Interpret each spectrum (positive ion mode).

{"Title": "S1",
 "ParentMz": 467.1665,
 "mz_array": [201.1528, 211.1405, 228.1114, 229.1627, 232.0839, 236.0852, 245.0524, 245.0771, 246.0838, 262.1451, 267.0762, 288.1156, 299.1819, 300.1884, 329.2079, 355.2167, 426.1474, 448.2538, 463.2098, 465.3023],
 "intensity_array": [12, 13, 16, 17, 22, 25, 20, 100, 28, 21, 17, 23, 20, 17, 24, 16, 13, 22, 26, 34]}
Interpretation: Likely Diethyl phthalate, CCOC(=O)c1ccccc1C(=O)OCC (C12H14O4, [2M+Na]+). Another ion of the same compound would help confirm this. Confidence 0.74. Eluted at 4.7 min.

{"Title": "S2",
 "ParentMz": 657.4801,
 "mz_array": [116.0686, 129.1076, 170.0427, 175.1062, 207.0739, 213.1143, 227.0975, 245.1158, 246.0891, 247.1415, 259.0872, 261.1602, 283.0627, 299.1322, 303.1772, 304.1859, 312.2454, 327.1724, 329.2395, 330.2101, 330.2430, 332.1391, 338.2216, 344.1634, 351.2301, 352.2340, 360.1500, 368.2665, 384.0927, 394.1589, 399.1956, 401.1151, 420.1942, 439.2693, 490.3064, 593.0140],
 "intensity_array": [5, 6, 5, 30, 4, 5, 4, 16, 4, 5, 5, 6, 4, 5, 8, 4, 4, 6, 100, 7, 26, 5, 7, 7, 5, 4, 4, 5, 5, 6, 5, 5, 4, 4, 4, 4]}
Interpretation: Ion C34H65N4O8+, likely [2M+H]+ of C17H32N2O4; structure open. Another ion of the same compound would help confirm this. Confidence 0.73. Eluted at 4.5 min.

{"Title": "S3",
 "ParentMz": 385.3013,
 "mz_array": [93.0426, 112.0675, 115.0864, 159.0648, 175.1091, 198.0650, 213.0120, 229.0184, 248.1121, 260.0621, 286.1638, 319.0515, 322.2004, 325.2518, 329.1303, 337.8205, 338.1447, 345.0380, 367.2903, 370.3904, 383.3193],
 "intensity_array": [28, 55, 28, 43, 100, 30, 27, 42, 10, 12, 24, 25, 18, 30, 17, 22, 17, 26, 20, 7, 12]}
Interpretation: Tentative composition C21H41N2O4+. A better scan would help confirm this. Eluted at 5.8 min.

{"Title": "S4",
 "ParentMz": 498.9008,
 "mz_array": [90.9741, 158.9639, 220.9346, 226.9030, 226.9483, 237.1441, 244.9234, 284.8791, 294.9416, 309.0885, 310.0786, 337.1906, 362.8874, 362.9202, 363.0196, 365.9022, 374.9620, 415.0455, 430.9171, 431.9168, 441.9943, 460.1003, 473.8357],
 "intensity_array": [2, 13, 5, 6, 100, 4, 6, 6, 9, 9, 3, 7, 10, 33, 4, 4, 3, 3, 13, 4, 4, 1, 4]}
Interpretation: Reads as inorganic or metal-containing ion. Confidence 0.80. Eluted at 9.9 min.

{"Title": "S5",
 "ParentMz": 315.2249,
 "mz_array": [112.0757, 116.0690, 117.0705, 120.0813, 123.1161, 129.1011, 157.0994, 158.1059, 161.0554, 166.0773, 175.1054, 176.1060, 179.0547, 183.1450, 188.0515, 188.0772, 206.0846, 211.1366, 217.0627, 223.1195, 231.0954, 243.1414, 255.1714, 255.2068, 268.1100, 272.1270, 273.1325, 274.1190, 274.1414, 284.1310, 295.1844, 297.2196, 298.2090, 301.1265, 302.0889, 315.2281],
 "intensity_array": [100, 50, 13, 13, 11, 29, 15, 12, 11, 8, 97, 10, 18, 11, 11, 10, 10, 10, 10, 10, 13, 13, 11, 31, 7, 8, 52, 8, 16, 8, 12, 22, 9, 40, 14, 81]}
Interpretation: Ion C16H31N2O4+, likely [M+H]+ of C16H30N2O4; structure open. Likely class: Carboxylic acids and derivatives. A better scan would help confirm this. Confidence 0.83. Eluted at 4.1 min.
Chance of each structure for C16H30N2O4 [M+H]+: CCCCCCCCC(=O)NC(CCCNC(C)=O)C(=O)O (in silico), p=6% | CCCCCCCCC(=O)NCCCC(NC(C)=O)C(=O)O (in silico), p=4% | other, p=90%

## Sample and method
Organism or sample type: Staphylococcus epidermidis
MS platform: maXis
Medium: Tryptic Soy Broth
Material: bacterial culture supernatant extract
Setting: healthy human skin isolate
Extract: methanol
Title: Staphylococcus healthy skin isolates
